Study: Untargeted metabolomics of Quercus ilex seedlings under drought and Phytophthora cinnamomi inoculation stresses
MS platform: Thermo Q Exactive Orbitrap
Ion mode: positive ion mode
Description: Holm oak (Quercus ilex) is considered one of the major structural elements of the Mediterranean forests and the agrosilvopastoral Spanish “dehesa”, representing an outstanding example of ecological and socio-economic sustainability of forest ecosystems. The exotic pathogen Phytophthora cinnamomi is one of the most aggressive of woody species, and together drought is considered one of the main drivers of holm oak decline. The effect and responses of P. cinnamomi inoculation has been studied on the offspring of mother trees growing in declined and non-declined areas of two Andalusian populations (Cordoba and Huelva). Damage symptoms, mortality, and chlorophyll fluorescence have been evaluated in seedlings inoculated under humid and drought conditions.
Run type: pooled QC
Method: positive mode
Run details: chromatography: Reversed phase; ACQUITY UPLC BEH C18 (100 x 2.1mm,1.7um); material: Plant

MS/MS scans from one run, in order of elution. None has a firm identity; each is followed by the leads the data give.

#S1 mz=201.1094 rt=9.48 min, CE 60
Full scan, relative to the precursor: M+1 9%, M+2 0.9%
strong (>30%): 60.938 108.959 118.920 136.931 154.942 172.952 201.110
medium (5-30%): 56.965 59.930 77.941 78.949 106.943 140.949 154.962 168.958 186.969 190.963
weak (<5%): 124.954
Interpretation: Reads as inorganic or metal-containing ion.

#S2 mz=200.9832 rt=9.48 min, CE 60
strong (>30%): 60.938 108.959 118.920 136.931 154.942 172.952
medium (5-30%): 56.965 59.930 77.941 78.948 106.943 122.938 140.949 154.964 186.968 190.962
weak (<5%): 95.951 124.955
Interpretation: Reads as inorganic or metal-containing ion. The spectrum may be mixed.

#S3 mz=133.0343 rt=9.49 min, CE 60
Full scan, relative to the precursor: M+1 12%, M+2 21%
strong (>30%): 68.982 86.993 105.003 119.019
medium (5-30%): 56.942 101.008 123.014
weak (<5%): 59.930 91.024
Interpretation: Reads as magnesium adduct ion (MgC3H9O4+).

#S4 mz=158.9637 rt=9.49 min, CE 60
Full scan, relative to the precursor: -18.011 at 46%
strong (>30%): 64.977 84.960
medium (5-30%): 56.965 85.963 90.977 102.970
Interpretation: Reads as inorganic or metal-containing ion.

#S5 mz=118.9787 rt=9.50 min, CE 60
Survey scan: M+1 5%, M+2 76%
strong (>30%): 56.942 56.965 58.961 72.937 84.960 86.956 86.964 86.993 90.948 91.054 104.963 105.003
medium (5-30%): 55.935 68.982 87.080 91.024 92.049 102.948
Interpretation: Reads as inorganic or metal-containing ion.

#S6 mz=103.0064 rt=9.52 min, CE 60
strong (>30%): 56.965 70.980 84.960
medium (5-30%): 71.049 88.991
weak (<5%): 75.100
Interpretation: Reads as inorganic or metal-containing ion.

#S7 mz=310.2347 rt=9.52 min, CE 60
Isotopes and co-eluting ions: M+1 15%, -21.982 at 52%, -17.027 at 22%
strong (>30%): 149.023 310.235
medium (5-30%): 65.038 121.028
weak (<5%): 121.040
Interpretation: Low-mass fragments fit 65.038 C5H5+. Ranked ion formulas (unconfirmed): C16H33NNaO3+, score 0.26.

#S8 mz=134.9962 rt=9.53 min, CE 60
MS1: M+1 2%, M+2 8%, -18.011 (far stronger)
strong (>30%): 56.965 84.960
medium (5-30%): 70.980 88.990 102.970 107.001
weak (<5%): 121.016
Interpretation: Reads as calcium adduct ion (CaC2H7O4+).

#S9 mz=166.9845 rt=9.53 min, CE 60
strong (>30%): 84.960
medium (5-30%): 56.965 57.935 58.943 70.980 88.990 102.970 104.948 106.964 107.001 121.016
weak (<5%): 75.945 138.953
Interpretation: Reads as inorganic or metal-containing ion. The spectrum may be mixed.

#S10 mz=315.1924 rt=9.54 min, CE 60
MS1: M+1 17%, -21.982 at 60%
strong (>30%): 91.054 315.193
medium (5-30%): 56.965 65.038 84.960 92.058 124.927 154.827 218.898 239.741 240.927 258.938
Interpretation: Ion formula C18H28NaO3+; adduct and structure open. This ion alone may not settle the call.

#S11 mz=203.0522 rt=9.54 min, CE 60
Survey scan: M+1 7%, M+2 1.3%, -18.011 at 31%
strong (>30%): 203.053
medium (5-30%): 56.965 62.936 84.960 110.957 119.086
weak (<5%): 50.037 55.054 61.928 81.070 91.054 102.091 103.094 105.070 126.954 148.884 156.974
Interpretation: Reads as inorganic or metal-containing ion. A better scan would help confirm this.

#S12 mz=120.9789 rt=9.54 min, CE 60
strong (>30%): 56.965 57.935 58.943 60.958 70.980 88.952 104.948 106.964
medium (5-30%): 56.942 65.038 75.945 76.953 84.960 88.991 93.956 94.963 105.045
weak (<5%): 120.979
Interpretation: Reads as inorganic or metal-containing ion. The spectrum may be mixed.

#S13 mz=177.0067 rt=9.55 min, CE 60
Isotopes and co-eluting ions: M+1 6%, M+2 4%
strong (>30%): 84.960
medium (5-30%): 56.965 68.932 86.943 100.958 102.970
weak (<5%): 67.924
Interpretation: Reads as inorganic or metal-containing ion.

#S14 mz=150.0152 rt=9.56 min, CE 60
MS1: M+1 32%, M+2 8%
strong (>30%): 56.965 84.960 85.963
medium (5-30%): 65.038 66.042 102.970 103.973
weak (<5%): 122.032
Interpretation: Reads as inorganic or metal-containing ion.

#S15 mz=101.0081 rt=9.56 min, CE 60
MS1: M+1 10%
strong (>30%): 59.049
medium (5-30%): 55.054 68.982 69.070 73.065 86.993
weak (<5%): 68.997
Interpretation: Unassigned.
